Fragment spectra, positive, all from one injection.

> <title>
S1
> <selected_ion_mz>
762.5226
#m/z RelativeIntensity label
89.0589 81 C4H9O2+
133.0856 64 C6H13O3+
177.1104 32
199.1681 999 C12H23O2+
200.1724 115
745.4966 68 C36H73O15+ loss of NH3
746.5063 42
762.5218 700 precursor
[M+NH4]+ of C36H72O15, probably CCCCCCCCCC(=O)OCCOCCOCCOCCOCCOCCOCCOCCOCCOCCOCCOCCOCCO. Likely class: Fatty Acyls. Estimated probability 0.73. tR 5.6 min.
Structure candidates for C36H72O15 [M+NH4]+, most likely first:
- CCCCCCCCCC(=O)OCCOCCOCCOCCOCCOCCOCCOCCOCCOCCOCCOCCOCCO, p=0.73
- not listed, p=0.27

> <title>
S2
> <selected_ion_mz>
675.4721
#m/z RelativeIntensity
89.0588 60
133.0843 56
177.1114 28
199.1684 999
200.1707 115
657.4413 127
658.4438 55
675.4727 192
[M+NH4]+ of C32H64O13, probably CCCCCCCCCC(=O)OCCOCCOCCOCCOCCOCCOCCOCCOCCOCCOCCO. Likely class: Fatty Acyls. The selected precursor is its M+1 isotope peak. Estimated probability 0.70. tR 5.6 min.

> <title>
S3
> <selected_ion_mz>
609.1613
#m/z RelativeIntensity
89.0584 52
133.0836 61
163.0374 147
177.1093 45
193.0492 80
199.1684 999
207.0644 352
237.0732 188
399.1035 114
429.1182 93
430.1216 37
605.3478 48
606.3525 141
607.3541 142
Composition C31H29O13+; not identified further. A better scan would help confirm this. tR 5.6 min.

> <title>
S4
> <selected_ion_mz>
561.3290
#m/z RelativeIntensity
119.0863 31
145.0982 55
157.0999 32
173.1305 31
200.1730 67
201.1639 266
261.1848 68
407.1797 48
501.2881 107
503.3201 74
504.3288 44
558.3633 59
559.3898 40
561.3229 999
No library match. No formula scored well. Fragments with one fitting formula: 119.0863 C9H11+. tR 5.6 min.

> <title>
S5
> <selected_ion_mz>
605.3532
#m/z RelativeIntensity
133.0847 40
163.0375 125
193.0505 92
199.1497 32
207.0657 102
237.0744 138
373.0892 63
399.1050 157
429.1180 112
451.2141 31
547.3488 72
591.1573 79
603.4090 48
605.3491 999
Best ion formula, uncertain: C28H54NaO12+. A better scan would help confirm this. tR 5.6 min.

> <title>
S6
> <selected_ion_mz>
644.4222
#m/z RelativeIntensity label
103.0390 108 C4H7O3+
113.0629 58
133.0895 98
171.1187 70
177.1093 78
199.1675 999 C12H23O2+
200.1734 119
285.2183 63
287.1954 88
317.0598 73
347.2197 88 C21H31O4+
585.3364 76
642.4058 73
644.4203 801 precursor
Best ion formula, uncertain: C30H62NO13+. Estimated probability 0.60. tR 5.6 min.

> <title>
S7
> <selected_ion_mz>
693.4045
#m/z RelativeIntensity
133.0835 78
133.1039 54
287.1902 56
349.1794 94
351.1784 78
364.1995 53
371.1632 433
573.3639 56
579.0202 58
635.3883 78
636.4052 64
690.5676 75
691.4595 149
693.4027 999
Best ion formula, uncertain: C32H62NaO14+. Another ion of the same compound would help confirm this. tR 5.6 min.

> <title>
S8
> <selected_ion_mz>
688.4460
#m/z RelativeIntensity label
133.0855 200 C6H13O3+
155.1011 73
171.1327 103
177.1207 81
199.1685 999 C12H23O2+
200.1678 115
230.1559 73
263.1546 79
344.2240 136
349.1847 317 C16H29O8+
363.1964 220 C24H27O3+
686.4222 107
686.5126 81
688.4525 194 precursor
Best ion formula, uncertain: C32H66NO14+. A better scan would help confirm this. Estimated probability 0.78. tR 5.7 min.

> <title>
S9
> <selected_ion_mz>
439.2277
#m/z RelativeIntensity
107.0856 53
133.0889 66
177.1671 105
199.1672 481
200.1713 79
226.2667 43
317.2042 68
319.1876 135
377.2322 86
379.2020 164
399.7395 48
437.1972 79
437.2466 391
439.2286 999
Best ion formula, uncertain: C21H36NaO8+. A better scan would help confirm this. tR 5.7 min.

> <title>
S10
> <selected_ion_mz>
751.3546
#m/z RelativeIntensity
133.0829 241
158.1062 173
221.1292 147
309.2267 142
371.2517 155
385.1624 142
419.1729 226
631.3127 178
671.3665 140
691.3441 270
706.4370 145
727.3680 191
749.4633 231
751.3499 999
Best ion formula, uncertain: C36H56NaO15+. A better scan would help confirm this. tR 5.7 min.

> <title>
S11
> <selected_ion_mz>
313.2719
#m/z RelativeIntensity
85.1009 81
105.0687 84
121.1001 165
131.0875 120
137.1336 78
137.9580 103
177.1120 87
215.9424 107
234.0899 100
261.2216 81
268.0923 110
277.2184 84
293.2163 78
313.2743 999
Best ion formula, uncertain: C19H37O3+. A better scan would help confirm this. tR 5.7 min.

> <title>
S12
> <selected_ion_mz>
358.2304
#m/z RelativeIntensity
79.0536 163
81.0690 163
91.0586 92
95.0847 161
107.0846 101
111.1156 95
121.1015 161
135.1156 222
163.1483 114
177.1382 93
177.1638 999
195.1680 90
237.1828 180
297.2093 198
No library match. No formula scored well. Fragments with one fitting formula: 163.1483 C12H19+, 121.1015 C9H13+, 111.1156 C8H15+, 107.0846 C8H11+, 95.0847 C7H11+, 81.0690 C6H9+, 79.0536 C6H7+. tR 5.7 min.

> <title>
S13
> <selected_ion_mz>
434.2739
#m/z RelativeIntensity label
81.0692 101 C6H9+
95.0856 277 C7H11+
107.0830 105
121.0996 322
135.1138 285
177.1629 999 C13H21+
178.1679 151
235.2032 110
237.1847 317 C15H25O2+
297.2028 529
298.2108 106
355.2535 98
357.2267 634 C19H33O6+ loss of C2H7NO2
358.2321 178
C21H40NO8+; most likely C21H36O8 as [M+NH4]+. No structure assigned. A better scan would help confirm this. Estimated probability 0.70. tR 5.7 min.
Structure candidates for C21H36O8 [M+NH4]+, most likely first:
- CC(=CCCC(C)OC1OC(CO)C(O)C(O)C1O)CCC1CC(=O)OC1(C)C, p=0.12
- not listed, p=0.88

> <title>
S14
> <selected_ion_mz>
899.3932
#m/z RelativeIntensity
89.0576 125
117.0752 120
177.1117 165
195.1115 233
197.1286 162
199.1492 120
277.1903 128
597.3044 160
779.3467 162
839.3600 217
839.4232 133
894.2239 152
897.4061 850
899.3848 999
Best ion formula, uncertain: C41H64NaO20+. A better scan would help confirm this. tR 5.7 min.

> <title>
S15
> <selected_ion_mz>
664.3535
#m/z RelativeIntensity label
117.0675 168
133.0821 142
145.0992 161
157.1019 178 C12H13+
171.1147 260
227.1782 999 C17H23+
287.1985 310 C19H27O2+
288.2043 155
347.2191 159 C21H31O4+
527.2870 242
587.3065 757 C29H47O12+ loss of C2H7NO2
588.3071 260
609.2894 200
664.3460 264 precursor
Best ion formula, uncertain: C31H54NO14+. Another ion of the same compound would help confirm this. Estimated probability 0.75. tR 5.7 min.

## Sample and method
Organism or sample type: Homo sapiens
MS platform: maXis
Preparation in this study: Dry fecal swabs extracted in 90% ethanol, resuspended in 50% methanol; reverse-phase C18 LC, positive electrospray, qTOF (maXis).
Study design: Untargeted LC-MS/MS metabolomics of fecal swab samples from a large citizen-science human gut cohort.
Material: feces
Extract: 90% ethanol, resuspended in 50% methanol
Dataset: AmericanGut3K dataset
Accession: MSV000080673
